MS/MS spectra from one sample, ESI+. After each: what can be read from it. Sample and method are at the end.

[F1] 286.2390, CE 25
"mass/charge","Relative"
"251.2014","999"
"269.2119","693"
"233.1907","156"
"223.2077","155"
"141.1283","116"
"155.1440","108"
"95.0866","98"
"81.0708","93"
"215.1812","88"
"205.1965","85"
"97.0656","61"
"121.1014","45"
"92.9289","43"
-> Best ion formula, uncertain: C16H32NO3+. This scan alone may not settle the call. Observed at 3.9 min.

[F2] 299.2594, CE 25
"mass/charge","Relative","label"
"97.1021","999","C7H13+"
"83.0865","857","C6H11+"
"109.1020","849","C8H13+"
"257.1757","842",""
"95.0865","815","C7H11+"
"81.0708","784","C6H9+"
"245.2274","669",""
"263.2382","573","C18H31O+"
"141.1283","530","C9H17O+"
"121.1017","496","C9H13+"
"270.9219","455",""
"111.1179","445","C8H15+"
"123.1177","443","C9H15+"
"155.1442","442","C10H19O+"
"175.1496","436",""
"133.1019","432","C10H13+"
"267.1970","422",""
"193.1596","360",""
-> Likely formula C18H34O3 ([M+H]+, ion C18H35O3+). Class: Fatty Acyls. Confidence 0.71. The spectrum may be mixed. Observed at 3.8 min.
Possible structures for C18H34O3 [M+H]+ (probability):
  FA 18:1+1O, CCCCCCCCC1OC1CCCCCCCC(=O)O (0.23)
  other (0.77)

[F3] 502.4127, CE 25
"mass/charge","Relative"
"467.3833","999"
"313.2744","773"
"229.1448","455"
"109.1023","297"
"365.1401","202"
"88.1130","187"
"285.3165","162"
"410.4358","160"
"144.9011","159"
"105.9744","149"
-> Composition C28H56NO6+; not identified further. This scan alone may not settle the call. Observed at 3.9 min.

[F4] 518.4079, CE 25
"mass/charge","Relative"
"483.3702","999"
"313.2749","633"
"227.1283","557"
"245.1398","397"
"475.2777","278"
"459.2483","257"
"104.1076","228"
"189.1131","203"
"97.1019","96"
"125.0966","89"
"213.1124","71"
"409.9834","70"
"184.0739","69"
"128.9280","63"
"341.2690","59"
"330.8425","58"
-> Composition C28H56NO7+; not identified further. Observed at 3.9 min.

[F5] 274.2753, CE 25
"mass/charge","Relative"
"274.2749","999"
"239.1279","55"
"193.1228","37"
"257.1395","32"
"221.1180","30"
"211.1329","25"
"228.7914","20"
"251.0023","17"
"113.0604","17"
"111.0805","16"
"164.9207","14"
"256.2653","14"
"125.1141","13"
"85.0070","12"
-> Best ion formula, uncertain: C16H36NO2+. Observed at 3.8 min.

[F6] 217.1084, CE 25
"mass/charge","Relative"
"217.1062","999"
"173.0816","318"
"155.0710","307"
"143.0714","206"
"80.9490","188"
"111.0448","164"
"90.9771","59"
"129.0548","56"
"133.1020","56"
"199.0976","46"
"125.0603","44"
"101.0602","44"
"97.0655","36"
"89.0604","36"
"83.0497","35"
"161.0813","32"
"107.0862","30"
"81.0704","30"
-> Low-mass fragments fit 143.0714 C7H11O3+, 111.0448 C6H7O2+, 107.0862 C8H11+, 101.0602 C5H9O2+, 97.0655 C6H9O+, 89.0604 C4H9O2+, 83.0497 C5H7O+, 81.0704 C6H9+. No confident formula. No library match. The spectrum may be mixed. Observed at 3.8 min.

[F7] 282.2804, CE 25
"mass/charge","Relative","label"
"282.2801","999","precursor"
"265.2531","233",""
"247.2425","227",""
"214.0072","206",""
"97.1020","149","C7H13+"
"83.0864","142","C6H11+"
"135.1174","113","C10H15+"
"95.0864","111","C7H11+"
"111.1176","87","C8H15+"
"121.1021","84","C9H13+"
"114.0922","81","C6H12NO+"
"149.1331","81","C11H17+"
"81.0708","76","C6H9+"
"109.1016","70","C8H13+"
"128.1077","68","C7H14NO+"
"100.0764","62","C5H10NO+"
"163.1484","60",""
"123.1173","59","C9H15+"
-> Composition C18H36NO+; not identified further. Class: Fatty Acyls. Confidence 1.00. Observed at 3.8 min.

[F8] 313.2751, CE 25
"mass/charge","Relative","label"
"313.2746","999","precursor"
"271.2265","335",""
"295.2281","304",""
"95.0863","290","C7H11+"
"277.2166","196",""
"83.0865","194","C6H11+"
"109.1019","189","C8H13+"
"81.0710","177","C6H9+"
"97.1020","171","C7H13+"
"123.1178","160","C9H15+"
"135.1177","109","C10H15+"
"248.9007","106",""
"90.9776","101",""
"217.1964","101","C16H25+"
"85.1021","99","C6H13+"
"235.2076","92","C16H27O+"
"231.2126","81","C17H27+"
"111.1175","78","C8H15+"
-> Composition C19H37O3+; not identified further. Possibly formed in the source. Confidence 0.99. The spectrum may be mixed. Observed at 3.8 min.

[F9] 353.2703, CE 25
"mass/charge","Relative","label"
"353.2715","999","precursor"
"279.2325","484",""
"109.1019","398","C8H13+"
"95.0865","384","C7H11+"
"81.0707","336","C6H9+"
"233.2267","304",""
"121.1017","300","C9H13+"
"135.1169","288",""
"251.2393","287","C17H31O+"
"90.9773","279",""
"83.0860","256","C6H11+"
"123.1177","227","C9H15+"
"137.1335","217","C10H17+"
"265.9036","205",""
"169.1221","197",""
"211.9263","187",""
"97.1018","176","C7H13+"
-> Composition C21H37O4+; not identified further. Confidence 1.00. Observed at 3.8 min.

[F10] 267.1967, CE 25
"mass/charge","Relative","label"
"267.1965","999","precursor"
"249.1859","857",""
"221.1902","236",""
"95.0865","220","C7H11+"
"239.2012","206",""
"147.1177","181","C11H15+"
"81.0708","169","C6H9+"
"119.0864","141","C9H11+"
"109.1021","135","C8H13+"
"151.1125","134","C10H15O+"
"203.1802","132","C15H23+"
"107.0864","129","C8H11+"
"133.1022","125","C10H13+"
"137.0970","123","C9H13O+"
"122.0721","117",""
"135.1178","114","C10H15+"
"227.2039","112",""
"121.1020","109","C9H13+"
-> Composition C16H27O3+; not identified further. Confidence 1.00. Observed at 3.9 min.

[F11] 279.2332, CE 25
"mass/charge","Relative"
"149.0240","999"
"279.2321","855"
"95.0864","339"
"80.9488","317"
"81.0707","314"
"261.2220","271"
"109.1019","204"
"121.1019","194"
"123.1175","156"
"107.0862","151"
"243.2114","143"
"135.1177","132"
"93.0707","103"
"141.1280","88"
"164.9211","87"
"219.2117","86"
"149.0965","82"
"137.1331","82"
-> Composition C18H31O2+; not identified further. The spectrum may be mixed. Observed at 3.8 min.

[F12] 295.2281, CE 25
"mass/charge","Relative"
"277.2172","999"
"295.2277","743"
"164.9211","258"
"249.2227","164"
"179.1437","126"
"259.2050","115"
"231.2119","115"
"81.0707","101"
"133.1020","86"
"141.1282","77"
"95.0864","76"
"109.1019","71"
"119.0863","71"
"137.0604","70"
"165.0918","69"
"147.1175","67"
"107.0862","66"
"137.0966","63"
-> Composition C18H31O3+; not identified further. Observed at 3.9 min.

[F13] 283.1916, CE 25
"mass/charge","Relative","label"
"265.1812","999","C16H25O3+"
"247.1708","740","C16H23O2+"
"265.2176","700",""
"89.0604","615",""
"109.1017","563","C8H13+"
"135.1178","480","C10H15+"
"83.0864","474","C6H11+"
"95.0863","447","C7H11+"
"248.2465","434",""
"81.0708","426","C6H9+"
"133.0865","386",""
"121.1018","380","C9H13+"
"107.0865","341","C8H11+"
"123.1181","326","C9H15+"
"219.1741","308",""
"97.1020","297","C7H13+"
"111.0812","293","C7H11O+"
"237.1859","289",""
-> Likely formula C16H26O4 ([M+H]+, ion C16H27O4+). Confidence 0.76. The spectrum may be mixed. Observed at 3.9 min.

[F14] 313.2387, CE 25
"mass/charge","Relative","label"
"271.2274","999",""
"295.2274","915",""
"95.0863","637","C7H11+"
"109.1019","567","C8H13+"
"277.2159","530",""
"81.0708","474","C6H9+"
"123.1179","377","C9H15+"
"97.1022","368","C7H13+"
"83.0864","354","C6H11+"
"217.1960","293","C16H25+"
"248.9025","264",""
"137.1330","237","C10H17+"
"121.1024","229","C9H13+"
"90.9775","218",""
"85.1021","217","C6H13+"
"266.9126","206",""
"141.1273","200",""
"135.1177","197","C10H15+"
-> Composition C18H33O4+; not identified further. Confidence 0.98. The spectrum may be mixed. Observed at 3.8 min.

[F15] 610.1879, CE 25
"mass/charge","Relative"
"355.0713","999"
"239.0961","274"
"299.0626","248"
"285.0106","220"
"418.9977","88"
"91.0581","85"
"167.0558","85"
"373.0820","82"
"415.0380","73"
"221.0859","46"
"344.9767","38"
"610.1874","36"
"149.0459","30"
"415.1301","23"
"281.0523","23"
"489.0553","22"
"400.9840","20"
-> Reads as siloxane background ion. Confidence 0.95. Observed at 3.8 min.

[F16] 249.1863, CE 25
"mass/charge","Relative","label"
"249.1860","999","precursor"
"226.0010","265",""
"244.0113","234",""
"203.1798","215",""
"81.0711","203","C6H9+"
"133.1017","194","C10H13+"
"221.1919","193","C15H25O+"
"109.1024","184","C8H13+"
"95.0864","172","C7H11+"
"147.1178","171","C11H15+"
"231.1747","169",""
"119.0862","133","C9H11+"
"93.0714","132","C7H9+"
"231.2123","128",""
"107.0863","126","C8H11+"
"121.1016","123","C9H13+"
"213.1652","121","C16H21+"
"151.1140","106","C10H15O+"
-> Composition C16H25O2+; not identified further. Confidence 1.00. Observed at 3.8 min.

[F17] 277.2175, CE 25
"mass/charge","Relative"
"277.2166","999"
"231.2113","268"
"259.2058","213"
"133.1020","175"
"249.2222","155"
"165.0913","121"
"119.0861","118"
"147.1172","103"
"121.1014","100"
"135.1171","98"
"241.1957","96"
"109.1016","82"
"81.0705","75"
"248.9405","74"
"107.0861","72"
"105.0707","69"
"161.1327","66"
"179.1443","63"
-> Low-mass fragments fit 133.1020 C10H13+, 119.0861 C9H11+, 109.1016 C8H13+, 107.0861 C8H11+, 105.0707 C8H9+, 81.0705 C6H9+. No confident formula. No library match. Observed at 3.8 min.

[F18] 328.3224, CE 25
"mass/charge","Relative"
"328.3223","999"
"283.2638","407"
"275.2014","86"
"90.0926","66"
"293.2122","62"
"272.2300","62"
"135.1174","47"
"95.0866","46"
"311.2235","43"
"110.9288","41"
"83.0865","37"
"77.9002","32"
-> Composition C20H42NO2+; not identified further. This scan alone may not settle the call. The spectrum may be mixed. Observed at 3.8 min.

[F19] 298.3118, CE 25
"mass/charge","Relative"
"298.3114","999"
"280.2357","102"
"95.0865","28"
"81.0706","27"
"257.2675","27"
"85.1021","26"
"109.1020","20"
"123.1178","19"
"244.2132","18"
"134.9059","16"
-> Best ion formula, uncertain: C19H40NO+. This scan alone may not settle the call. Observed at 3.8 min.

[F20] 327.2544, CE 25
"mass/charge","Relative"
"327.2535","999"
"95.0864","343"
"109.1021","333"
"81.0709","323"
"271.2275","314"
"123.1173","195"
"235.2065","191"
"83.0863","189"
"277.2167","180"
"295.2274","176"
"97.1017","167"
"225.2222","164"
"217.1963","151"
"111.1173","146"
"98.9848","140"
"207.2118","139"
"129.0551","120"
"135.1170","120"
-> Ranked ion formulas (unconfirmed): C19H35O4+ (53% of fragment height). Top candidate: [M+H]+ of C19H34O4. If C19H35O4+: peaks explained: 217.1963 C16H25+, 207.2118 C15H27+, 135.1170 C10H15+, 129.0551 C6H9O3+, 123.1173 C9H15+, 111.1173 C8H15+, 109.1021 C8H13+, 97.1017 C7H13+, 95.0864 C7H11+, 83.0863 C6H11+, 81.0709 C6H9+. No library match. Observed at 3.8 min.

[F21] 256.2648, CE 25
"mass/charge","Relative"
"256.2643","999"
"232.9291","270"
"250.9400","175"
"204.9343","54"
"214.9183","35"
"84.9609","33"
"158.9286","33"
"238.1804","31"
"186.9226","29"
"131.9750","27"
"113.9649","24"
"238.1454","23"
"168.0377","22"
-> Reads as inorganic or metal-containing ion. Confidence 0.80. The spectrum may be mixed. Observed at 3.8 min.

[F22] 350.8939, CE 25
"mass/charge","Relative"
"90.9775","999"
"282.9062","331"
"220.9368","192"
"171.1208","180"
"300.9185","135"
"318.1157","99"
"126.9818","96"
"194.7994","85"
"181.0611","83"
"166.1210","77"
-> Reads as inorganic or metal-containing ion. Confidence 0.80. Observed at 3.9 min.

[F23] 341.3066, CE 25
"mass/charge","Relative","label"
"341.3063","999","precursor"
"299.2582","981",""
"95.0862","579","C7H11+"
"97.1021","515","C7H13+"
"81.0706","444","C6H9+"
"109.1019","434","C8H13+"
"263.2377","381",""
"83.0866","376","C6H11+"
"245.2276","330","C18H29+"
"281.2475","314",""
"249.1850","270",""
"253.2548","268","C17H33O+"
"111.1177","255","C8H15+"
"155.1431","231",""
"267.1958","219",""
"80.9485","215",""
"123.1176","197","C9H15+"
"133.1017","172","C10H13+"
-> Composition C21H41O3+; not identified further. Confidence 1.00. Observed at 3.8 min.

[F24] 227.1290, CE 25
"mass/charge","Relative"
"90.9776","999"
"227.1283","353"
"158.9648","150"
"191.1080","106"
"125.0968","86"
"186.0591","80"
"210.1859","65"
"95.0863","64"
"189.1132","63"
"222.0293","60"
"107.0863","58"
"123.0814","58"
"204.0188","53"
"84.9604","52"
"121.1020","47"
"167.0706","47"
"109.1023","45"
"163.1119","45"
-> Best ion formula, uncertain: C12H19O4+. Possibly formed in the source. Some main peaks are unassigned, so the spectrum may be mixed. The spectrum may be mixed. Observed at 3.8 min.

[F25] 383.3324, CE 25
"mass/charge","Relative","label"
"383.3320","999","precursor"
"81.0707","31","C6H9+"
"247.2424","12",""
"365.3223","10","C27H41+"
"95.0863","10","C7H11+"
"157.1022","9","C12H13+"
"109.1018","8","C8H13+"
"83.0863","7","C6H11+"
"107.0501","7","C7H7O+"
"341.2698","6",""
"163.1496","6","C12H19+"
"149.1333","6","C11H17+"
"121.1014","5","C9H13+"
"135.1181","5","C10H15+"
-> Tentatively 3,5-cholestadien-7-one, CC(C)CCCC(C)C1CCC2C3C(=O)C=C4C=CCCC4(C)C3CCC12C (C27H42O, [M+H]+). Class: Steroids and steroid derivatives. Confidence 0.50. Observed at 3.9 min.
Possible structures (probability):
  3,5-cholestadien-7-one, CC(C)CCCC(C)C1CCC2C3C(=O)C=C4C=CCCC4(C)C3CCC12C as [M+H]+ (0.50)
  CC(C)CCCC(C)C1CCC2C3=CC=C4CC(=O)CCC4(C)C3CCC21C as [M+H]+ (0.13)
  7-Oxocholesterol, CC(C)CCCC(C)C1CCC2C3C(=O)C=C4CC(O)CCC4(C)C3CCC12C as [M+H-H2O]+ (0.04)
  CC(C)CCCC(C)C1CCC2C3C(C=O)=C4C=CCCC4(C)C3CCC12C as [M+H]+ (0.04)
  other (0.29)

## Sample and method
Source: Mus musculus
Instrument: Thermo Q Exactive Plus Orbitrap
Study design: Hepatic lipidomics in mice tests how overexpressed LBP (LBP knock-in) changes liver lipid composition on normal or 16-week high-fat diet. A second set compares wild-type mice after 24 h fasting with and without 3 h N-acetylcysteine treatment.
Material: liver
Method: positive mode, reversed phase C18
Genotype: LBP overexpression knock-in (LBP KI/KI)
Treatment: normal diet
Time: 16 weeks
Data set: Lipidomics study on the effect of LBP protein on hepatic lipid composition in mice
